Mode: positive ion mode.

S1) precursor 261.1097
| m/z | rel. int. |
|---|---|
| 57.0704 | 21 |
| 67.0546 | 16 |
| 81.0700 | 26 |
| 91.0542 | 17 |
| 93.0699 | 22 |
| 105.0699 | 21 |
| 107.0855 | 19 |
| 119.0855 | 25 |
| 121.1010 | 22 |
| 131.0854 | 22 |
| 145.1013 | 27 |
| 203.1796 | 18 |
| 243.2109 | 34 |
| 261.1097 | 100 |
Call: Ion C13H18NaO4+, likely [M+Na]+ of C13H18O4; structure open. A better scan would help confirm this. Eluted at 4.2 min.
Peaks:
  261.1097 C13H18NaO4+ precursor
  119.0855 C9H11+
  107.0855 C8H11+
  105.0699 C8H9+
  93.0699 C7H9+
  91.0542 C7H7+
  81.0700 C6H9+
  67.0546 C5H7+
  57.0704 C4H9+

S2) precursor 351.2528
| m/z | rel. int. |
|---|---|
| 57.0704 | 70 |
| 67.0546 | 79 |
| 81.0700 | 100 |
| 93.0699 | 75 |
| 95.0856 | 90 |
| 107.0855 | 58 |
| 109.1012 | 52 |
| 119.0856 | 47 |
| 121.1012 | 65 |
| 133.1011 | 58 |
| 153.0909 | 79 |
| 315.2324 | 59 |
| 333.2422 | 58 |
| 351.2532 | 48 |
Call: A weak lead: MG 18:3;O, C21H36O5, [M+H-H2O]+. Eluted at 4.2 min.
Peaks:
  351.2532 C21H35O4+ precursor
  333.2422 C21H33O3+ (loss of H2O)
  315.2324 C21H31O2+ (loss of 2 H2O)
  153.0909 C9H13O2+
  119.0856 C9H11+
  109.1012 C8H13+
  107.0855 C8H11+
  95.0856 C7H11+
  93.0699 C7H9+
  81.0700 C6H9+
  67.0546 C5H7+
  57.0704 C4H9+

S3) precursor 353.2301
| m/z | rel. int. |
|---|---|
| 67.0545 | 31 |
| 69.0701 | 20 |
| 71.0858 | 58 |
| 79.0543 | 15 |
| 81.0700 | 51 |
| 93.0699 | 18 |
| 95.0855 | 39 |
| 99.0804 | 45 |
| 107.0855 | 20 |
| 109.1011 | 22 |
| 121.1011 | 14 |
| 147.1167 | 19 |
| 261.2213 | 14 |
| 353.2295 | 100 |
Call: Ion formula probably C18H34NaO5+. Eluted at 4.4 min.
Peaks:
  353.2295 C18H34NaO5+ precursor
  261.2213 C18H29O+ (loss of H5NaO4)
  109.1011 C8H13+
  107.0855 C8H11+
  99.0804 C6H11O+
  95.0855 C7H11+
  93.0699 C7H9+
  81.0700 C6H9+
  79.0543 C6H7+
  71.0858 C5H11+
  69.0701 C5H9+
  67.0545 C5H7+

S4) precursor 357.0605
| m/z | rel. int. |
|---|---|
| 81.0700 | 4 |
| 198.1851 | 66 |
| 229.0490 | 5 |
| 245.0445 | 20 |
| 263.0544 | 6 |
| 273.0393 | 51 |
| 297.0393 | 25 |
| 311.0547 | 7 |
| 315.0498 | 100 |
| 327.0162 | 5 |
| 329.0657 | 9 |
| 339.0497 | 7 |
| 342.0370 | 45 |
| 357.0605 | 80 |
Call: Ion C18H13O8+, likely [M+H]+ of C18H12O8; structure open. Eluted at 4.2 min.
Peaks:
  357.0605 C18H13O8+ precursor
  342.0370 C17H10O8+•
  339.0497 C18H11O7+ (loss of H2O)
  329.0657 C17H13O7+ (loss of CO)
  315.0498 C16H11O7+ (loss of C2H2O)
  311.0547 C17H11O6+ (loss of CH2O2)
  297.0393 C16H9O6+ (loss of C2H4O2)
  273.0393 C14H9O6+ (loss of C4H4O2)
  245.0445 C13H9O5+
  229.0490 C13H9O4+

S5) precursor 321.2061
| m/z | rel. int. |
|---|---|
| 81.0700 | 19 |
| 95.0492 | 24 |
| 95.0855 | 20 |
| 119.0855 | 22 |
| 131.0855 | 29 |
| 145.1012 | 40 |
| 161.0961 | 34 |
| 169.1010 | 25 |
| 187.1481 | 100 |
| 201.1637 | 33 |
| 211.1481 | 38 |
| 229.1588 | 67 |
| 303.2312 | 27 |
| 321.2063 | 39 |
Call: Ion C19H29O4+, likely [M+H]+ of C19H28O4; structure open. Eluted at 4.2 min.
Peaks:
  321.2063 C19H29O4+ precursor
  229.1588 C16H21O+ (loss of C3H8O3)
  211.1481 C16H19+
  201.1637 C15H21+
  187.1481 C14H19+
  169.1010 C13H13+
  161.0961 C11H13O+
  119.0855 C9H11+
  95.0855 C7H11+
  95.0492 C6H7O+
  81.0700 C6H9+

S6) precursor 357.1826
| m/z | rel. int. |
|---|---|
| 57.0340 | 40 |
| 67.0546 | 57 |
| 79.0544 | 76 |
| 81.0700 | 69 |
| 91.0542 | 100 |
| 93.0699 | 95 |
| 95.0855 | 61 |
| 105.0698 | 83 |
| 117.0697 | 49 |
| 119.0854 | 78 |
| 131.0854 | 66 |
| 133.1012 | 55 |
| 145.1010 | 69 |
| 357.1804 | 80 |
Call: Ion formula probably C20H30KO3+. Another ion of the same compound would help confirm this. Eluted at 4.5 min.
Peaks:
  357.1804 C20H30KO3+ precursor
  119.0854 C9H11+
  117.0697 C9H9+
  105.0698 C8H9+
  95.0855 C7H11+
  93.0699 C7H9+
  91.0542 C7H7+
  81.0700 C6H9+
  79.0544 C6H7+
  67.0546 C5H7+
  57.0340 C3H5O+

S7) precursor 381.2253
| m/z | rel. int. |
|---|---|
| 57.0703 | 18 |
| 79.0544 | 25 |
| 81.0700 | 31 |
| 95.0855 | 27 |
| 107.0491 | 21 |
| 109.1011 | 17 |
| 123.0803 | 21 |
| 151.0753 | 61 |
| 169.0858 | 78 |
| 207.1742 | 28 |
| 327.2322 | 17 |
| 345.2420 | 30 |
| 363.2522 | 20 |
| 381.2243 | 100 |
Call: Fragments with one fitting formula: 151.0753 C9H11O2+, 123.0803 C8H11O+, 109.1011 C8H13+, 107.0491 C7H7O+, 95.0855 C7H11+, 81.0700 C6H9+, 79.0544 C6H7+, 57.0703 C4H9+. Eluted at 4.3 min.

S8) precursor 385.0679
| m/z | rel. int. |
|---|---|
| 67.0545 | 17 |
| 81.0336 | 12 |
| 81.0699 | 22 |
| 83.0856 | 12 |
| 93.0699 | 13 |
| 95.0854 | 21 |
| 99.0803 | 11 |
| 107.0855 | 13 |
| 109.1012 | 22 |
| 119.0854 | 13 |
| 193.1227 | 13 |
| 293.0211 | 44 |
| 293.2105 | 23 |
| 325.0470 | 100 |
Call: Precursor loses C2H4O2 to 325.0470. Fragments with one fitting formula: 119.0854 C9H11+, 109.1012 C8H13+, 107.0855 C8H11+, 99.0803 C6H11O+, 95.0854 C7H11+, 93.0699 C7H9+, 83.0856 C6H11+, 81.0699 C6H9+, 81.0336 C5H5O+, 67.0545 C5H7+. Formula candidates: C16H18O9P+ (91% of fragment height); C17H18ClO8+ (91% of fragment height); C21H14NaO6+ (83% of fragment height). Eluted at 4.4 min.

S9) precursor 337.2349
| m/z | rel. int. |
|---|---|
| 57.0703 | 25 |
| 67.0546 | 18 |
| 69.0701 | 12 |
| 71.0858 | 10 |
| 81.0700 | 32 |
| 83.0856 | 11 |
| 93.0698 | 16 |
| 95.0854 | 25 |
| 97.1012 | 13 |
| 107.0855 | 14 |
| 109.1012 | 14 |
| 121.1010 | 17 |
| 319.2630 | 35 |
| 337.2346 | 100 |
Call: Ion formula probably C18H34NaO4+. This spectrum alone may not be enough to confirm it. Eluted at 4.8 min.
Peaks:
  337.2346 C18H34NaO4+ precursor
  109.1012 C8H13+
  107.0855 C8H11+
  97.1012 C7H13+
  95.0854 C7H11+
  93.0698 C7H9+
  83.0856 C6H11+
  81.0700 C6H9+
  71.0858 C5H11+
  69.0701 C5H9+
  67.0546 C5H7+
  57.0703 C4H9+

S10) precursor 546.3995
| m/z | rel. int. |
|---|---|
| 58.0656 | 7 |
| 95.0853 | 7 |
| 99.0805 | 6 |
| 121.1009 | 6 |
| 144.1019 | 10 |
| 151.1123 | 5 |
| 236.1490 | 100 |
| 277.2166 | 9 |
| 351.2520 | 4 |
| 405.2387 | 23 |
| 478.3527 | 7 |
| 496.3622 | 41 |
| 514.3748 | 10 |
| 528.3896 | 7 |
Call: Formula candidates: C29H56NO8+ (76% of fragment height). The first would be C29H55NO8 as [M+H]+. If C29H56NO8+: fragments: 528.3896 C29H54NO7+, 514.3748 C28H52NO7+, 496.3622 C28H50NO6+, 478.3527 C28H48NO5+, 277.2166 C18H29O2+, 236.1490 C10H22NO5+, 151.1123 C10H15O+, 144.1019 C7H14NO2+, 99.0805 C6H11O+, 95.0853 C7H11+, 58.0656 C3H8N+. Eluted at 4.6 min.

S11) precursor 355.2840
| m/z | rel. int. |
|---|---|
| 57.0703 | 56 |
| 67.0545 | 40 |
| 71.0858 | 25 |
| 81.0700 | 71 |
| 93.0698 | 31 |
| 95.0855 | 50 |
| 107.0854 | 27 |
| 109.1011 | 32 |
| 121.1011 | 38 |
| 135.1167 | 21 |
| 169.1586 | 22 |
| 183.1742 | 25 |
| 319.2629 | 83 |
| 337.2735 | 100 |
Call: Ion C21H39O4+, likely [M+H]+ of C21H38O4; structure open. Likely class: Fatty Acyls. Eluted at 4.7 min.
Peaks:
  337.2735 C21H37O3+ (loss of H2O)
  319.2629 C21H35O2+ (loss of 2 H2O)
  183.1742 C12H23O+
  169.1586 C11H21O+
  109.1011 C8H13+
  107.0854 C8H11+
  95.0855 C7H11+
  93.0698 C7H9+
  81.0700 C6H9+
  71.0858 C5H11+
  67.0545 C5H7+
  57.0703 C4H9+

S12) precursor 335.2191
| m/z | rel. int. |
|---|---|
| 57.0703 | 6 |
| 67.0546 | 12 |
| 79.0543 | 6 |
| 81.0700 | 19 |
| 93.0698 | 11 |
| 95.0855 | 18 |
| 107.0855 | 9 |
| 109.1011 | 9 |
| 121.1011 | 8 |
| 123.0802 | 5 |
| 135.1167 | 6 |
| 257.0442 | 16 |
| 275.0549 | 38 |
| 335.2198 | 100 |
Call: Ion C18H32NaO4+, likely [M+Na]+ of C18H32O4; structure open. A better scan would help confirm this. Eluted at 4.7 min.
Peaks:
  335.2198 C18H32NaO4+ precursor
  123.0802 C8H11O+
  109.1011 C8H13+
  107.0855 C8H11+
  95.0855 C7H11+
  93.0698 C7H9+
  81.0700 C6H9+
  79.0543 C6H7+
  67.0546 C5H7+
  57.0703 C4H9+

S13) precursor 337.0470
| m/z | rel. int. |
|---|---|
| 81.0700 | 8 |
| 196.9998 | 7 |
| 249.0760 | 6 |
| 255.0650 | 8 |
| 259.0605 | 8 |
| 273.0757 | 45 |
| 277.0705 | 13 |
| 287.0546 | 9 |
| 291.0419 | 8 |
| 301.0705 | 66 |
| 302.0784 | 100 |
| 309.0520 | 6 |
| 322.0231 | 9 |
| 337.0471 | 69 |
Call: Ion C16H14ClO6+, likely [M+H]+ of C16H13ClO6; structure open. Eluted at 4.5 min.
Peaks:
  337.0471 C16H14ClO6+ precursor
  309.0520 C15H14ClO5+ (loss of CO)
  302.0784 C16H14O6+•
  301.0705 C16H13O6+ (loss of HCl)
  291.0419 C15H12ClO4+ (loss of CH2O2)
  287.0546 C15H11O6+ (loss of CH3Cl)
  277.0705 C14H13O6+ (loss of C2HCl)
  273.0757 C15H13O5+ (loss of CHClO)
  259.0605 C14H11O5+ (loss of C2H3ClO)
  255.0650 C15H11O4+ (loss of CH3ClO2)
  249.0760 C13H13O5+ (loss of C3HClO)
  196.9998 C9H6ClO3+
  81.0700 C6H9+

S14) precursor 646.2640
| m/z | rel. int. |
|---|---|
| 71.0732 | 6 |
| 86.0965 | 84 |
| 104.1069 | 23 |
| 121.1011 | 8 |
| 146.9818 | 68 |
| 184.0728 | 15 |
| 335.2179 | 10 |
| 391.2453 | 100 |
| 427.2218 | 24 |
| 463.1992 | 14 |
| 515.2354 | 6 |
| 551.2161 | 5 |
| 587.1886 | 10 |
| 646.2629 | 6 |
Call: Fragments with one fitting formula: 104.1069 C5H14NO+, 86.0965 C5H12N+. Possible markers: 104.1069 (choline). Eluted at 4.7 min.

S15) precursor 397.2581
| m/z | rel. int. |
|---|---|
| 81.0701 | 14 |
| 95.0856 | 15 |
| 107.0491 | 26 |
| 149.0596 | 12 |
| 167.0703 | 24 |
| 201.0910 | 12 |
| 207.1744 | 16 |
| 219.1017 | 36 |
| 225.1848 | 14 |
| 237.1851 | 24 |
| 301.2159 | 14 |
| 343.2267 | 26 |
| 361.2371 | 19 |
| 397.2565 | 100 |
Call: Precursor loses 2 H2O to 361.2371, 3 H2O to 343.2267. Formula candidates: C22H37O6+ (89% of fragment height). If C22H37O6+: assigned ions: 361.2371 C22H33O4+, 343.2267 C22H31O3+, 301.2159 C20H29O2+, 237.1851 C15H25O2+, 225.1848 C14H25O2+, 207.1744 C14H23O+, 201.0910 C13H13O2+, 167.0703 C9H11O3+, 149.0596 C9H9O2+, 107.0491 C7H7O+, 95.0856 C7H11+, 81.0701 C6H9+. Eluted at 4.1 min.

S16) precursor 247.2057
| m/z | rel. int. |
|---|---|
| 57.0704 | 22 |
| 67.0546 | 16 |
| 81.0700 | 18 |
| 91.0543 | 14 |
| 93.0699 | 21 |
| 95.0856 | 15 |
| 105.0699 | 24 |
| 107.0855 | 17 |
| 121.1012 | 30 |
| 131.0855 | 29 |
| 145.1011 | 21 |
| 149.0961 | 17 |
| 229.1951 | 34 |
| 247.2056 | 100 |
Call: A weak lead: FA 17:3, C17H28O2, [M+H-H2O]+. Eluted at 4.2 min.
Peaks:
  247.2056 C17H27O+ precursor
  229.1951 C17H25+ (loss of H2O)
  149.0961 C10H13O+ (loss of C7H14)
  107.0855 C8H11+
  105.0699 C8H9+
  95.0856 C7H11+
  93.0699 C7H9+
  91.0543 C7H7+
  81.0700 C6H9+
  67.0546 C5H7+
  57.0704 C4H9+

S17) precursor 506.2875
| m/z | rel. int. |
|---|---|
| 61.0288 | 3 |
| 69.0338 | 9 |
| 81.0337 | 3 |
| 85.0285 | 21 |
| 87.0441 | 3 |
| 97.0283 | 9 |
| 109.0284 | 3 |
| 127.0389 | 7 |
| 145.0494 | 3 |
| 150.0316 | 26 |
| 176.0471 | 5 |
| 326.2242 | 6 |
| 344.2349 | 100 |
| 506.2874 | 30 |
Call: Precursor loses C6H10O5 to 344.2349. Fragments with one fitting formula: 127.0389 C6H7O3+, 97.0283 C5H5O2+, 85.0285 C4H5O2+, 69.0338 C4H5O+. Formula candidates: C24H45NO8P+ (100% of fragment height). Eluted at 4.6 min.

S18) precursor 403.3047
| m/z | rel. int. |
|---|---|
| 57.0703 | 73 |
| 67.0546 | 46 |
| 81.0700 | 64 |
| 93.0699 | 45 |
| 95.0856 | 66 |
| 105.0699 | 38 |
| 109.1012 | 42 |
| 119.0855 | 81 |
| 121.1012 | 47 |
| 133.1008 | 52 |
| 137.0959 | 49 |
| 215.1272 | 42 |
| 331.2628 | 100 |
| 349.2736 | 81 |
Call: A weak lead: FA 22:1;O4, C22H42O6, [M+H]+. Eluted at 4.7 min.
Peaks:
  349.2736 C22H37O3+ (loss of 3 H2O)
  331.2628 C22H35O2+ (loss of H8O4)
  215.1272 C11H19O4+
  137.0959 C9H13O+
  119.0855 C9H11+
  109.1012 C8H13+
  105.0699 C8H9+
  95.0856 C7H11+
  93.0699 C7H9+
  81.0700 C6H9+
  67.0546 C5H7+
  57.0703 C4H9+

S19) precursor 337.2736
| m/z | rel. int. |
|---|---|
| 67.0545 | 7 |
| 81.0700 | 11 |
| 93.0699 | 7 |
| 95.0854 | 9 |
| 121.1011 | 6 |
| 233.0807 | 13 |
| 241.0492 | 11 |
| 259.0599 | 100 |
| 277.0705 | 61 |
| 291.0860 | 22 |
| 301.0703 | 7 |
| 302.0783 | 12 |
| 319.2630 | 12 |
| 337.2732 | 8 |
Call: Ion formula probably C21H37O3+. Some main peaks are unassigned, so the spectrum may be mixed. Eluted at 4.6 min.

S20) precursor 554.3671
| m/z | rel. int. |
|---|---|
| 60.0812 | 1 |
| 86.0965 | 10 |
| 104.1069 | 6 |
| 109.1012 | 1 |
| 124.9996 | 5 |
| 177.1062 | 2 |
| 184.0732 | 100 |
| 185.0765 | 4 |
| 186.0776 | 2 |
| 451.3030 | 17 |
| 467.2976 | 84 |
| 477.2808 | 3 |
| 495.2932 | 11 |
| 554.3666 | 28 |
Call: Precursor loses C3H9N to 495.2932. Fragments with one fitting formula: 104.1069 C5H14NO+, 86.0965 C5H12N+. Formula candidates: C28H53NNaO8+ (85% of fragment height). Eluted at 4.3 min.

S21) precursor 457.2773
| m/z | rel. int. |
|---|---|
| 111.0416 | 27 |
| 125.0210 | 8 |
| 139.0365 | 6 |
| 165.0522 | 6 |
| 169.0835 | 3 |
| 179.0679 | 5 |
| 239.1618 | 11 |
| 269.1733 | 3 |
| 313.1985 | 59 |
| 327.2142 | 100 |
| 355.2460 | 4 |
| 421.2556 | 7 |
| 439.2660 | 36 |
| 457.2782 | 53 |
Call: Precursor loses H2O to 439.2660. Formula candidates: C22H42NaO8+ (93% of fragment height). The first would be C22H42O8 as [M+Na]+. If C22H42NaO8+: main product ions: 439.2660 C22H40NaO7+, 355.2460 C18H36NaO5+, 327.2142 C16H32NaO5+, 313.1985 C15H30NaO5+, 239.1618 C12H24NaO3+, 179.0679 C8H12NaO3+, 165.0522 C7H10NaO3+, 139.0365 C5H8NaO3+, 125.0210 C4H6NaO3+, 111.0416 C4H8NaO2+. Eluted at 4.2 min.

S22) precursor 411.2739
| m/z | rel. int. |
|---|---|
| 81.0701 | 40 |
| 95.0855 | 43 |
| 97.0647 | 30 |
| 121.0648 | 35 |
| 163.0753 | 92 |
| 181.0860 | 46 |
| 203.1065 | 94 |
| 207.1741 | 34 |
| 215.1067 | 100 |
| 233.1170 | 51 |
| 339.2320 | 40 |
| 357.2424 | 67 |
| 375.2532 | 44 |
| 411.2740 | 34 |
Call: Ion C23H39O6+, likely [M+H]+ of C23H38O6; structure open. Eluted at 4.2 min.
Peaks:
  411.2740 C23H39O6+ precursor
  375.2532 C23H35O4+ (loss of 2 H2O)
  357.2424 C23H33O3+ (loss of 3 H2O)
  339.2320 C23H31O2+ (loss of H8O4)
  215.1067 C14H15O2+
  207.1741 C14H23O+
  203.1065 C13H15O2+
  181.0860 C10H13O3+
  163.0753 C10H11O2+
  121.0648 C8H9O+
  97.0647 C6H9O+
  95.0855 C7H11+
  81.0701 C6H9+

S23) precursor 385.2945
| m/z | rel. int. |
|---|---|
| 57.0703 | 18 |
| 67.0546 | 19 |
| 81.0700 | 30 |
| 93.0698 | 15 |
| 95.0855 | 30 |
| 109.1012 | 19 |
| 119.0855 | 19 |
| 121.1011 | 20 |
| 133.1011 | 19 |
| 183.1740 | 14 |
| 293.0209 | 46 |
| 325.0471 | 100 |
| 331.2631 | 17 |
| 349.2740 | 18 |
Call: Ion formula C22H41O5+; adduct and structure open. A better scan would help confirm this. Eluted at 4.4 min.
Peaks:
  349.2740 C22H37O3+ (loss of 2 H2O)
  331.2631 C22H35O2+ (loss of 3 H2O)
  183.1740 C12H23O+
  119.0855 C9H11+
  109.1012 C8H13+
  95.0855 C7H11+
  93.0698 C7H9+
  81.0700 C6H9+
  67.0546 C5H7+
  57.0703 C4H9+

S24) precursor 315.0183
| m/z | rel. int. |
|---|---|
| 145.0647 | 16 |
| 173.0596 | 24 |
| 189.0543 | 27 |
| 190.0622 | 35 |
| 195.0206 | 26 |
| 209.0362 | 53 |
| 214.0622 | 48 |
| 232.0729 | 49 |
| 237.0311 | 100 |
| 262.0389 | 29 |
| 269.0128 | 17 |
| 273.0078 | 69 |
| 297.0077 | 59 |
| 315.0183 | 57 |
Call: Ion formula probably C14H13Cl2O4+. Eluted at 4.7 min.
Peaks:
  315.0183 C14H13Cl2O4+ precursor
  297.0077 C14H11Cl2O3+ (loss of H2O)
  273.0078 C12H11Cl2O3+ (loss of C2H2O)
  269.0128 C13H11Cl2O2+ (loss of CH2O2)
  262.0389 C14H11ClO3+•
  237.0311 C12H10ClO3+ (loss of C2H3ClO)
  232.0729 C13H12O4+•
  214.0622 C13H10O3+•
  209.0362 C11H10ClO2+
  195.0206 C10H8ClO2+
  190.0622 C11H10O3+•
  189.0543 C11H9O3+
  173.0596 C11H9O2+
  145.0647 C10H9O+

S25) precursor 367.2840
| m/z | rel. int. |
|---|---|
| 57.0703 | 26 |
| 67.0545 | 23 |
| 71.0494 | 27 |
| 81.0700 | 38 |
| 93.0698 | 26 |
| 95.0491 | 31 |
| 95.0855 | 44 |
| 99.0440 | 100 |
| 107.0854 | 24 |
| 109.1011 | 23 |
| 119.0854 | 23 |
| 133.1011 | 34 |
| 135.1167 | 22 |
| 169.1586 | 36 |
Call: Likely the lipid FA 22:3;O2 (C22H38O4, [M+H]+). Eluted at 4.5 min.
Peaks:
  169.1586 C11H21O+
  119.0854 C9H11+
  109.1011 C8H13+
  107.0854 C8H11+
  99.0440 C5H7O2+
  95.0855 C7H11+
  95.0491 C6H7O+
  93.0698 C7H9+
  81.0700 C6H9+
  71.0494 C4H7O+
  67.0545 C5H7+
  57.0703 C4H9+

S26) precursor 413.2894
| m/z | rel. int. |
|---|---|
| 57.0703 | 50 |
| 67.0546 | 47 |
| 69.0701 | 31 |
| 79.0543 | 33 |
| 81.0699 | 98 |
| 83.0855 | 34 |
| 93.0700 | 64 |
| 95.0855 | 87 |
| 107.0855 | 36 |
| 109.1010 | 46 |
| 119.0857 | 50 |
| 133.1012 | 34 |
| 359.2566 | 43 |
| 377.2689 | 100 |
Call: Precursor loses 2 H2O to 377.2689, 3 H2O to 359.2566. Formula candidates: C23H41O6+ (95% of fragment height). The first would be C23H40O6 as [M+H]+. If C23H41O6+: fragment formulas: 377.2689 C23H37O4+, 119.0857 C9H11+, 109.1010 C8H13+, 107.0855 C8H11+, 95.0855 C7H11+, 93.0700 C7H9+, 83.0855 C6H11+, 81.0699 C6H9+, 79.0543 C6H7+, 69.0701 C5H9+, 67.0546 C5H7+, 57.0703 C4H9+. Eluted at 4.5 min.

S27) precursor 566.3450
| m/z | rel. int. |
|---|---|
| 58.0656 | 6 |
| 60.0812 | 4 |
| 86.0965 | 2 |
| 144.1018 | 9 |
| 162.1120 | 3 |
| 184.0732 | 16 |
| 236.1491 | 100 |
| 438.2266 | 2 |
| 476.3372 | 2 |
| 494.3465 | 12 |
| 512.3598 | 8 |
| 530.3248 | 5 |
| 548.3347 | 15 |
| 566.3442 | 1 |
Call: Precursor loses H2O to 548.3347. Fragments with one fitting formula: 144.1018 C7H14NO2+, 58.0656 C3H8N+. Formula candidates: C29H53KNO7+ (86% of fragment height); C32H49NNaO6+ (86% of fragment height). Eluted at 4.5 min.

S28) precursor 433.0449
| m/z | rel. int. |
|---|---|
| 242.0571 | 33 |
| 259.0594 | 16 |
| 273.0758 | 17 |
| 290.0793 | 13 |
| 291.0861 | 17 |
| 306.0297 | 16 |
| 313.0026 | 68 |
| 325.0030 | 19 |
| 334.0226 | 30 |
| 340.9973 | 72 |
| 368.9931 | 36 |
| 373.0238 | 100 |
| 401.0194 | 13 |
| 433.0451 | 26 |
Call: Reads as metal adduct ion. Eluted at 4.4 min.

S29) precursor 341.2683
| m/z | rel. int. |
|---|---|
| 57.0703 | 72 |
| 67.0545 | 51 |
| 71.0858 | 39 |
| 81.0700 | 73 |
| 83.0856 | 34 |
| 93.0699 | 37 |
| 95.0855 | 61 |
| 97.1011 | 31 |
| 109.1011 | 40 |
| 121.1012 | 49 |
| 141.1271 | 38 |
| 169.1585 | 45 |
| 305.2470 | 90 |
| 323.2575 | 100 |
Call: A weak lead: FA 20:2;O2, C20H36O4, [M+H]+. Eluted at 4.5 min.
Peaks:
  323.2575 C20H35O3+ (loss of H2O)
  305.2470 C20H33O2+ (loss of 2 H2O)
  169.1585 C11H21O+
  141.1271 C9H17O+
  109.1011 C8H13+
  97.1011 C7H13+
  95.0855 C7H11+
  93.0699 C7H9+
  83.0856 C6H11+
  81.0700 C6H9+
  71.0858 C5H11+
  67.0545 C5H7+
  57.0703 C4H9+

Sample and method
Source given for the study: environmental samples
MS platform: Q Exactive
Method: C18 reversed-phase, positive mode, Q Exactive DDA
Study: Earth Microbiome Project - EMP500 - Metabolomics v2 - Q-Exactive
